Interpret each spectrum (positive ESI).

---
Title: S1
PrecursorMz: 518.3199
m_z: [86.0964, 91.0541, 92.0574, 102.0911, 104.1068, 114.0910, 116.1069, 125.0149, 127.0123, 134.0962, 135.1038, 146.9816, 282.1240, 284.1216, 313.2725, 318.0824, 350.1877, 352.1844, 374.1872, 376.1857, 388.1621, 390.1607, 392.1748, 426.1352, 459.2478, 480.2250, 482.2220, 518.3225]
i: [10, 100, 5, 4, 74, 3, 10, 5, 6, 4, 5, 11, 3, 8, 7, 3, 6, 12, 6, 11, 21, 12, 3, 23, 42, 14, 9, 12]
label: ["C5H12N+", "C7H7+", null, null, "C5H14NO+", null, "C6H14NO+", null, null, null, null, "C2H5NaO4P+", null, null, "C19H37O3+", null, null, "C13H32NNaO6P+ (C11H18O lost)", null, "C15H32NNaO6P+ (C9H18O lost)", null, null, null, null, "C21H41NaO7P+ (C3H9N lost)", null, null, "precursor"]
-> A weak lead: LPC 16:0, C24H50NO7P, [M+Na]+. A better scan would help confirm this. Retention time: 302 s.

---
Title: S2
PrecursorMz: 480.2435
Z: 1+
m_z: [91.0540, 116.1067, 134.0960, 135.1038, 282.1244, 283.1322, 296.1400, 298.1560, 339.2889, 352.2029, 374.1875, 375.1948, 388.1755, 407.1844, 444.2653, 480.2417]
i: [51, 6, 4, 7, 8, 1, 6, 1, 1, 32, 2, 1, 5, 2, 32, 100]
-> By mass alone: 134.0960 C9H12N+, 116.1067 C6H14NO+, 91.0540 C7H7+. Retention time: 303 s.

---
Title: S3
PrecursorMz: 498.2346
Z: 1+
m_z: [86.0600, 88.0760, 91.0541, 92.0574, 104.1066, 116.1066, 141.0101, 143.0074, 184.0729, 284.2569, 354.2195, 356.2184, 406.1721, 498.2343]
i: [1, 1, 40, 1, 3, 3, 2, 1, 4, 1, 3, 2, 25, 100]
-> By mass alone: 116.1066 C6H14NO+, 104.1066 C5H14NO+, 91.0541 C7H7+. Retention time: 305 s.

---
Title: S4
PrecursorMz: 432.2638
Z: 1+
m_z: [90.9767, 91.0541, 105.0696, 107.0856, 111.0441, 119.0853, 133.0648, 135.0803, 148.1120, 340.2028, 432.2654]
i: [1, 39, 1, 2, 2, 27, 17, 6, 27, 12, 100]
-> Candidate ion formulas, none certain: C27H34N3O2+ (score 0.87, explains 96%). Top candidate: [M+H]+ of C27H33N3O2. Under C27H34N3O2+: fragment formulas: 340.2028 C20H26N3O2+, 148.1120 C10H14N+, 135.0803 C9H11O+, 133.0648 C9H9O+, 119.0853 C9H11+, 111.0441 C6H7O2+, 91.0541 C7H7+. Retention time: 305 s.

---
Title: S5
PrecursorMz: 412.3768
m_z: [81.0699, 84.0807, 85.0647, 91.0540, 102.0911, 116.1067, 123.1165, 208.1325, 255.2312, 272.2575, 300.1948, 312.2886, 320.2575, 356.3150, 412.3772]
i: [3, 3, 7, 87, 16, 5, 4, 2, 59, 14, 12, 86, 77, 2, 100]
label: [null, null, "C5H9O+", "C7H7+", "C5H12NO+", "C6H14NO+", "C9H15+", null, "C16H31O2+ (C9H19NO lost)", "C16H34NO2+ (C9H16O lost)", null, "C19H38NO2+ (C6H12O lost)", null, null, "precursor"]
-> Likely formula C25H49NO3 ([M+H]+, ion C25H50NO3+). Likely class: Fatty Acyls. A better scan would help confirm this. Retention time: 307 s.
Ranked candidates for C25H49NO3 [M+H]+: CCCCCCCCCCCCCC(=O)OCCN1C(C)(C)CC(O)CC1(C)C (in silico): 15% | not listed: 85%

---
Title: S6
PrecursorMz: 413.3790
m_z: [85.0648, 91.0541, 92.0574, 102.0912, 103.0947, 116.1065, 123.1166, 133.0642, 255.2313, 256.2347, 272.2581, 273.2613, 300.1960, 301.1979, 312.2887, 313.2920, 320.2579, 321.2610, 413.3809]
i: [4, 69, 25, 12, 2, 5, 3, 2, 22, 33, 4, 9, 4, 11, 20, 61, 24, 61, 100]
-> By mass alone: 116.1065 C6H14NO+, 102.0912 C5H12NO+, 91.0541 C7H7+, 85.0648 C5H9O+. Retention time: 308 s.

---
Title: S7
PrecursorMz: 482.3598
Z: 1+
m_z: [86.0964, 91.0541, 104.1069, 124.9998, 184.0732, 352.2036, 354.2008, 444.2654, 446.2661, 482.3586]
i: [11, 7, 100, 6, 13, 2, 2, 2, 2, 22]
label: ["C5H12N+", "C7H7+", "C5H14NO+", "C2H6O4P+", "C5H15NO4P+", null, null, null, null, "precursor"]
-> Probably LPC O-16:0, C24H52NO6P, as [M+H]+. Retention time: 310 s.

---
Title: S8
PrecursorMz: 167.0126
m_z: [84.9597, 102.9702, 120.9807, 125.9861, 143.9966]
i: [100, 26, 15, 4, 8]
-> Likely inorganic or metal-containing ion. Retention time: 312 s.

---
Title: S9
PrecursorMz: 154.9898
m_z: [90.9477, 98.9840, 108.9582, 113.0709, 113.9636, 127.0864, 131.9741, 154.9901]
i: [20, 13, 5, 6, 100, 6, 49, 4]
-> Likely inorganic or metal-containing ion. Retention time: 313 s.

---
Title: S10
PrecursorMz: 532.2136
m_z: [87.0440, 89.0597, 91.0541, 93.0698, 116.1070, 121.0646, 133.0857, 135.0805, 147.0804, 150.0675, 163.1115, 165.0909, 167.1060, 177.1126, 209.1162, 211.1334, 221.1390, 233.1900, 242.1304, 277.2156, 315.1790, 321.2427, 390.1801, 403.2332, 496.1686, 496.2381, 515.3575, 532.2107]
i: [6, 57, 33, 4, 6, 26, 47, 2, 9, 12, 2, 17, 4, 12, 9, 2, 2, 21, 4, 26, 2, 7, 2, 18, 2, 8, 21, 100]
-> Neutral losses: HCl to 496.2381. By mass alone: 133.0857 C6H13O3+, 121.0646 C8H9O+, 116.1070 C6H14NO+, 93.0698 C7H9+, 91.0541 C7H7+, 89.0597 C4H9O2+, 87.0440 C4H7O2+. Candidate ion formulas, none certain: C25H35NNaO10+ (score 0.28, explains 90%). Retention time: 314 s.

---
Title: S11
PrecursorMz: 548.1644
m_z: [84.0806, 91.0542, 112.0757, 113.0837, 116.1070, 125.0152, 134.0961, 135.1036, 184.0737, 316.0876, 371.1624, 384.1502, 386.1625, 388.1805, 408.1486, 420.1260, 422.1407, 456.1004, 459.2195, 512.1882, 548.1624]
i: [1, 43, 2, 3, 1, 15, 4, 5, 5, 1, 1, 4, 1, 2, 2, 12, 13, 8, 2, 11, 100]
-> Neutral losses: HCl to 512.1882. By mass alone: 134.0961 C9H12N+, 112.0757 C6H10NO+, 91.0542 C7H7+. Retention time: 315 s.

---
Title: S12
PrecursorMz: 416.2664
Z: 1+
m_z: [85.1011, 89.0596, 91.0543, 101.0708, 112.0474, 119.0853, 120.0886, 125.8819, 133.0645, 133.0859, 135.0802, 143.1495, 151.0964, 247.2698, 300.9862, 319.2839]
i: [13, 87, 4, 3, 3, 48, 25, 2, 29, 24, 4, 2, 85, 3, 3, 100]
label: ["C6H13+", "C4H9O2+", null, null, null, "C9H11+", null, null, "C9H9O+", "C6H13O3+", null, null, "C6H15O4+", null, null, "C18H39O4+ (H3NO3S lost)"]
-> Tentatively 2-[2-(2-dodecoxyethoxy)ethoxy]ethyl hydrogen sulfate, CCCCCCCCCCCCOCCOCCOCCOS(=O)(=O)O or a related isomer (C18H38O7S, [M+NH4]+). Retention time: 315 s.
Ranked candidates for C18H38O7S [M+NH4]+: 2-[2-(2-dodecoxyethoxy)ethoxy]ethyl hydrogen sulfate, CCCCCCCCCCCCOCCOCCOCCOS(=O)(=O)O: 64% | not listed: 36%

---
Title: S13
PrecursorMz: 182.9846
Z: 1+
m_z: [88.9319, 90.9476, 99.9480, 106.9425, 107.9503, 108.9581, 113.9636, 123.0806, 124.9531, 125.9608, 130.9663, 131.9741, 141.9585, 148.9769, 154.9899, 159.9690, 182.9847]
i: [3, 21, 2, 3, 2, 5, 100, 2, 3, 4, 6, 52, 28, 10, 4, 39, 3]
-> Likely inorganic or metal-containing ion. Retention time: 317 s.

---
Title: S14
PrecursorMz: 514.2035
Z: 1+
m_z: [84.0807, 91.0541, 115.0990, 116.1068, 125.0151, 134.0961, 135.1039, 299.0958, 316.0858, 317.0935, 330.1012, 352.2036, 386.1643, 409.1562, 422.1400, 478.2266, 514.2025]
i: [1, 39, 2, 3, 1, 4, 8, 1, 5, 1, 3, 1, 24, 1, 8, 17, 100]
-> The ion is C25H33NNaO9+. This ion alone may not settle the call. Retention time: 317 s.

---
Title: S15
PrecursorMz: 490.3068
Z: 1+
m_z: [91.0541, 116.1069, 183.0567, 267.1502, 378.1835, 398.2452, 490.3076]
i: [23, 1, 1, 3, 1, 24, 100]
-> By mass alone: 91.0541 C7H7+. Candidate ion formulas, none certain: C28H45NO4P+ (score 0.46, explains 100%). Retention time: 317 s.

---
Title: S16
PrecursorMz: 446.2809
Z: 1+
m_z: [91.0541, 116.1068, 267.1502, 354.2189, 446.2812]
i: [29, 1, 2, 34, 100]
label: ["C7H7+", null, "C16H24ClO+ (C11H17NO lost)", "C20H33ClNO2+ (C7H8 lost)", "precursor"]
-> [M]+ of C27H41ClNO2; best candidate, uncertain: Strepthonium A, CC(C)(C)CC(C)(C)c1ccc(OCCOCC[N+](C)(C)Cc2ccccc2)c(Cl)c1. Likely class: Benzene and substituted derivatives. Retention time: 319 s.
Ranked candidates for C27H41ClNO2 [M]+: Strepthonium A, CC(C)(C)CC(C)(C)c1ccc(OCCOCC[N+](C)(C)Cc2ccccc2)c(Cl)c1: 65% | not listed: 35%

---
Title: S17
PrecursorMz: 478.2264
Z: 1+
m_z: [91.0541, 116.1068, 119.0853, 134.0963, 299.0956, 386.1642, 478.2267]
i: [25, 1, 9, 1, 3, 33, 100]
label: ["C7H7+", null, "C9H11+", null, null, "C27H20N3+ (C7H8 lost)", "precursor"]
-> Best ion formula, uncertain: C34H28N3+. Retention time: 320 s.
Ranked candidates for C34H27N3 [M+H]+: Nc1c2c(nc3c1c(-c1ccccc1)c(-c1ccccc1)n3Cc1ccccc1)-c1ccccc1CC2: 10% | not listed: 90%

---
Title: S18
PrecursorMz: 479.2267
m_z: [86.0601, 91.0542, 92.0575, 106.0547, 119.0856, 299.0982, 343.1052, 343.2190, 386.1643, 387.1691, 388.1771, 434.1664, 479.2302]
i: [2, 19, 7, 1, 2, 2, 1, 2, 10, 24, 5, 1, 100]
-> By mass alone: 119.0856 C9H11+, 91.0542 C7H7+, 86.0601 C4H8NO+. Retention time: 322 s.

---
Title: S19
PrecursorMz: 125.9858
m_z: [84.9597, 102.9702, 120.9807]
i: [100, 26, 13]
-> Probably not a sample metabolite as such: calcium adduct ion, CaC3H4NO2+. Retention time: 323 s.

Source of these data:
Species: Homo sapiens
Mass spectrometer: Q Exactive
Sample: material: tooth powder; extract: methanol-water (1:1); clinical group: no disease reported; method: C18 reverse phase, ESI positive, Q Exactive
Data set: phase2 1000 teeth
